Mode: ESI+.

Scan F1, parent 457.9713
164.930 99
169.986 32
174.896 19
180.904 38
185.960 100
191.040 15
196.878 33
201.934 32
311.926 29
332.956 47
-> Reads as inorganic or metal-containing ion. Elutes at 22 s.

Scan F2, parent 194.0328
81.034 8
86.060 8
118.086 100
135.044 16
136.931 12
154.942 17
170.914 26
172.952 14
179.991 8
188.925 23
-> Fragments with one fitting formula: 86.060 C4H8NO+. Elutes at 23 s.

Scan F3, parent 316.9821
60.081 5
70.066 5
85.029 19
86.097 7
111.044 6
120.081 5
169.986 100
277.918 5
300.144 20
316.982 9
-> Fragments with one fitting formula: 111.044 C6H7O2+, 86.097 C5H12N+, 85.029 C4H5O2+, 70.066 C4H8N+, 60.081 C3H10N+. Often a marker: 85.029 (the acylcarnitine marker); isomers are possible. Elutes at 29 s.

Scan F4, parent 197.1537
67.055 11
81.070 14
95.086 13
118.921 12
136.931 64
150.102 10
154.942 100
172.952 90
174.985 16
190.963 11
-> Tentative composition C12H21O2+. A better scan would help confirm this. Much of the strong signal is not assigned to this ion. Elutes at 42 s.

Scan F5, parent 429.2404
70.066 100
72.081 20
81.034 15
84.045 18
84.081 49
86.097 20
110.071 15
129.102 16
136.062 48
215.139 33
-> Fragments with one fitting formula: 110.071 C5H8N3+, 86.097 C5H12N+, 84.081 C5H10N+, 84.045 C4H6NO+, 81.034 C5H5O+, 72.081 C4H10N+, 70.066 C4H8N+. Often a marker: 110.071 (histidine immonium), 84.081 (lysine or pipecolate immonium), 84.045 (glutamate or glutamine fragment); isomers are possible. Elutes at 116 s.

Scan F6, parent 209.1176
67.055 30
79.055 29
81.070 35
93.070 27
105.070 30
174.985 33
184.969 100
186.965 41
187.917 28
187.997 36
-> Fragments with one fitting formula: 105.070 C8H9+, 93.070 C7H9+, 81.070 C6H9+, 79.055 C6H7+, 67.055 C5H7+. Elutes at 119 s.

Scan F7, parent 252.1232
69.070 18 C5H9+
70.066 21 C4H8N+
81.070 19 C6H9+
84.081 19 C5H10N+
126.022 24
137.046 100
146.096 74 C10H12N+
192.102 25 C11H14NO2+ (C2H4O2 lost)
206.117 77 C12H16NO2+ (CH2O2 lost)
252.122 30 precursor
-> C13H18NO4+; most likely C13H17NO4 as [M+H]+. No structure assigned. Class: Carboxylic acids and derivatives. Elutes at 122 s.
Structure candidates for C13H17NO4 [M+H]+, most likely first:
- 1-methyl hydrogen 3-phenyl-2(s),2'(s)-iminodipropionate, COC(=O)C(Cc1ccccc1)NC(C)C(=O)O: 0.04
- COC(=O)C(C)NC(Cc1ccccc1)C(=O)O (in silico): 0.04
- CC(CC(=O)O)NC(Cc1ccccc1)C(=O)O (in silico): 0.04
- not listed: 0.88

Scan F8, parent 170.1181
55.055 76 C4H7+
67.055 87 C5H7+
72.045 100 C3H6NO+ (C6H10O lost)
79.055 85 C6H7+ (C3H9NO2 lost)
81.070 80 C6H9+ (C3H7NO2 lost)
83.086 80 C6H11+ (C3H5NO2 lost)
89.071 96
109.065 75 C7H9O+ (C2H7NO lost)
128.951 98
130.966 70
-> Tentative composition C9H16NO2+. A better scan would help confirm this. Elutes at 133 s.

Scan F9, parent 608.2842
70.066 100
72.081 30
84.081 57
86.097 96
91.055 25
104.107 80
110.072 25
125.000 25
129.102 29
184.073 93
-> Fragments with one fitting formula: 110.072 C5H8N3+, 104.107 C5H14NO+, 91.055 C7H7+, 86.097 C5H12N+, 84.081 C5H10N+, 72.081 C4H10N+, 70.066 C4H8N+. Often a marker: 110.072 (histidine immonium), 104.107 (choline), 91.055 (benzyl or tropylium); isomers are possible. Elutes at 138 s.

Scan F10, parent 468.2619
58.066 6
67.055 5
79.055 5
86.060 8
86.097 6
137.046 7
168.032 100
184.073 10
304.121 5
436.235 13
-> Fragments with one fitting formula: 86.097 C5H12N+, 86.060 C4H8NO+, 79.055 C6H7+, 67.055 C5H7+, 58.066 C3H8N+. Elutes at 154 s.

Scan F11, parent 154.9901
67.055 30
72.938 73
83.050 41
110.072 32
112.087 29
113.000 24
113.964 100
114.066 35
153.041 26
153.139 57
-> No annotation. Elutes at 207 s.

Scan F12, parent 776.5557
67.055 14 C5H7+
79.055 10 C6H7+
81.070 11 C6H9+
86.097 31 C5H12N+
91.055 13 C7H7+
93.070 9 C7H9+
125.000 20 C2H6O4P+
184.073 100
385.273 20
386.277 7
-> Tentative composition C45H79NO7P+. Elutes at 223 s.

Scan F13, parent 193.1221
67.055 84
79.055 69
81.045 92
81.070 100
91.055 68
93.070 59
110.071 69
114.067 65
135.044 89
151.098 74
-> Fragments with one fitting formula: 114.067 C4H8N3O+, 93.070 C7H9+, 91.055 C7H7+, 81.070 C6H9+, 79.055 C6H7+, 67.055 C5H7+. Often a marker: 91.055 (benzyl or tropylium); isomers are possible. Elutes at 237 s.

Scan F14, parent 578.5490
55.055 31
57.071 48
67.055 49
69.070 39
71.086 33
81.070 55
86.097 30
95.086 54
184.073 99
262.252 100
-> Fragments with one fitting formula: 95.086 C7H11+, 86.097 C5H12N+, 81.070 C6H9+, 71.086 C5H11+, 69.070 C5H9+, 67.055 C5H7+, 57.071 C4H9+, 55.055 C4H7+. Elutes at 242 s.

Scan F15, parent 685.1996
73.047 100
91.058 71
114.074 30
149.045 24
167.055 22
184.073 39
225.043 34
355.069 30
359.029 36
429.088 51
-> Reads as siloxane background ion. Elutes at 243 s.

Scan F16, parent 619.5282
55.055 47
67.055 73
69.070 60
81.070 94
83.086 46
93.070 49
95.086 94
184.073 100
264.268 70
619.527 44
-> Fragments with one fitting formula: 95.086 C7H11+, 93.070 C7H9+, 83.086 C6H11+, 81.070 C6H9+, 69.070 C5H9+, 67.055 C5H7+, 55.055 C4H7+. Elutes at 262 s.

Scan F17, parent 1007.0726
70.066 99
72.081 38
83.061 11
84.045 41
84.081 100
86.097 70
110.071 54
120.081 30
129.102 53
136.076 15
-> Fragments with one fitting formula: 136.076 C8H10NO+, 120.081 C8H10N+, 110.071 C5H8N3+, 86.097 C5H12N+, 84.081 C5H10N+, 84.045 C4H6NO+, 83.061 C4H7N2+, 72.081 C4H10N+, 70.066 C4H8N+. Often a marker: 120.081 (phenylalanine immonium), 110.071 (histidine immonium), 84.081 (lysine or pipecolate immonium); isomers are possible. Elutes at 360 s.

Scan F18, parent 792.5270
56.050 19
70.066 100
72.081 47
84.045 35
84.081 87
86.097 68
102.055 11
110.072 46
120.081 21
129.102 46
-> Fragments with one fitting formula: 120.081 C8H10N+, 110.072 C5H8N3+, 102.055 C4H8NO2+, 86.097 C5H12N+, 84.081 C5H10N+, 84.045 C4H6NO+, 72.081 C4H10N+, 70.066 C4H8N+, 56.050 C3H6N+. Often a marker: 120.081 (phenylalanine immonium), 110.072 (histidine immonium), 84.081 (lysine or pipecolate immonium); isomers are possible. Elutes at 361 s.

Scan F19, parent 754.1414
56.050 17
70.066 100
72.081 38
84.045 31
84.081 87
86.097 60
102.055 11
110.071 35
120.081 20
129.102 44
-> Fragments with one fitting formula: 120.081 C8H10N+, 110.071 C5H8N3+, 102.055 C4H8NO2+, 86.097 C5H12N+, 84.081 C5H10N+, 84.045 C4H6NO+, 72.081 C4H10N+, 70.066 C4H8N+, 56.050 C3H6N+. Often a marker: 120.081 (phenylalanine immonium), 110.071 (histidine immonium), 84.081 (lysine or pipecolate immonium); isomers are possible. Elutes at 361 s.

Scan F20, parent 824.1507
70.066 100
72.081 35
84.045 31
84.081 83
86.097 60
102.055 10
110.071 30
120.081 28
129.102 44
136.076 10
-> Fragments with one fitting formula: 136.076 C8H10NO+, 120.081 C8H10N+, 110.071 C5H8N3+, 102.055 C4H8NO2+, 86.097 C5H12N+, 84.081 C5H10N+, 84.045 C4H6NO+, 72.081 C4H10N+, 70.066 C4H8N+. Often a marker: 120.081 (phenylalanine immonium), 110.071 (histidine immonium), 84.081 (lysine or pipecolate immonium); isomers are possible. Elutes at 361 s.

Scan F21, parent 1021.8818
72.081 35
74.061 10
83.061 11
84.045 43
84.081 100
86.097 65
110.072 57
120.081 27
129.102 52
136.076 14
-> Fragments with one fitting formula: 120.081 C8H10N+, 110.072 C5H8N3+, 86.097 C5H12N+, 84.081 C5H10N+, 84.045 C4H6NO+, 83.061 C4H7N2+, 74.061 C3H8NO+, 72.081 C4H10N+. Often a marker: 120.081 (phenylalanine immonium), 110.072 (histidine immonium), 84.081 (lysine or pipecolate immonium); isomers are possible. Elutes at 363 s.

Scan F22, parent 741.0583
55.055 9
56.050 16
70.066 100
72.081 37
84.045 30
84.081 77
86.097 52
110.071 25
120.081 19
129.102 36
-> Fragments with one fitting formula: 120.081 C8H10N+, 110.071 C5H8N3+, 86.097 C5H12N+, 84.081 C5H10N+, 84.045 C4H6NO+, 72.081 C4H10N+, 70.066 C4H8N+, 56.050 C3H6N+, 55.055 C4H7+. Often a marker: 120.081 (phenylalanine immonium), 110.071 (histidine immonium), 84.081 (lysine or pipecolate immonium); isomers are possible. Elutes at 364 s.

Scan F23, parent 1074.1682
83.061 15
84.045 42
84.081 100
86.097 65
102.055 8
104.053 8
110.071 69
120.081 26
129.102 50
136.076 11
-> Fragments with one fitting formula: 120.081 C8H10N+, 110.071 C5H8N3+, 102.055 C4H8NO2+, 86.097 C5H12N+, 84.081 C5H10N+, 84.045 C4H6NO+, 83.061 C4H7N2+. Often a marker: 120.081 (phenylalanine immonium), 110.071 (histidine immonium), 86.097 (leucine or isoleucine immonium); isomers are possible. Elutes at 366 s.

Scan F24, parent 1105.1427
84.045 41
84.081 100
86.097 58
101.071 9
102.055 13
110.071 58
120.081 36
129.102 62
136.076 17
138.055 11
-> Fragments with one fitting formula: 136.076 C8H10NO+, 120.081 C8H10N+, 110.071 C5H8N3+, 102.055 C4H8NO2+, 101.071 C4H9N2O+, 86.097 C5H12N+, 84.081 C5H10N+, 84.045 C4H6NO+. Often a marker: 136.076 (tyrosine immonium), 120.081 (phenylalanine immonium), 110.071 (histidine immonium); isomers are possible. Elutes at 367 s.

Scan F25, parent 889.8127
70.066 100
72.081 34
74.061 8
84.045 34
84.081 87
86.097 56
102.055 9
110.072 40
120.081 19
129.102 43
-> Fragments with one fitting formula: 120.081 C8H10N+, 110.072 C5H8N3+, 102.055 C4H8NO2+, 86.097 C5H12N+, 84.081 C5H10N+, 84.045 C4H6NO+, 74.061 C3H8NO+, 72.081 C4H10N+, 70.066 C4H8N+. Often a marker: 120.081 (phenylalanine immonium), 110.072 (histidine immonium), 86.097 (leucine or isoleucine immonium); isomers are possible. Elutes at 368 s.

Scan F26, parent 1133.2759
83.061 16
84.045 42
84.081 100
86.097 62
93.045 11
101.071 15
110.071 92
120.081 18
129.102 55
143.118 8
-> Fragments with one fitting formula: 143.118 C7H15N2O+, 120.081 C8H10N+, 110.071 C5H8N3+, 101.071 C4H9N2O+, 93.045 C5H5N2+, 86.097 C5H12N+, 84.081 C5H10N+, 84.045 C4H6NO+, 83.061 C4H7N2+. Often a marker: 120.081 (phenylalanine immonium), 110.071 (histidine immonium), 86.097 (leucine or isoleucine immonium); isomers are possible. Elutes at 369 s.

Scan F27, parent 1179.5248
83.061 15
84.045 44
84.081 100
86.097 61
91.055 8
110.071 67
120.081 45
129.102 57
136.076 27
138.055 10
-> Fragments with one fitting formula: 120.081 C8H10N+, 110.071 C5H8N3+, 91.055 C7H7+, 86.097 C5H12N+, 84.081 C5H10N+, 84.045 C4H6NO+, 83.061 C4H7N2+. Often a marker: 120.081 (phenylalanine immonium), 110.071 (histidine immonium), 86.097 (leucine or isoleucine immonium); isomers are possible. Elutes at 370 s.

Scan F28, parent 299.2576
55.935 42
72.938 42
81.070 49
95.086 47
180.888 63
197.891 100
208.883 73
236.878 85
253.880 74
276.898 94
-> Tentative composition C18H35O3+. Much of the strong signal is not assigned to this ion. Elutes at 396 s.

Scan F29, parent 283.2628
55.055 60 C4H7+
57.071 92 C4H9+
67.055 38 C5H7+
69.070 100 C5H9+
71.086 59 C5H11+
81.070 59 C6H9+
83.086 57 C6H11+
95.086 60 C7H11+
97.102 46 C7H13+
208.883 52
-> C18H35O2+; most likely C18H34O2 as [M+H]+. No structure assigned. Class: Fatty Acyls. Elutes at 403 s.

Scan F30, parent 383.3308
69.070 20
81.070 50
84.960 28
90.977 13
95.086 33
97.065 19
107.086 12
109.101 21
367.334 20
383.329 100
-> Fragments with one fitting formula: 109.101 C8H13+, 107.086 C8H11+, 95.086 C7H11+, 81.070 C6H9+, 69.070 C5H9+. Elutes at 410 s.

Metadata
Organism: Mus musculus
Acquired on: Q Exactive
Run details: extract: methanol-water (1:1); latitude and longitude as deposited: 35.19 N, 97.44 W; method: C8 column, positive mode, Q Exactive; treatment: carnitine; material: heart slices
Dataset: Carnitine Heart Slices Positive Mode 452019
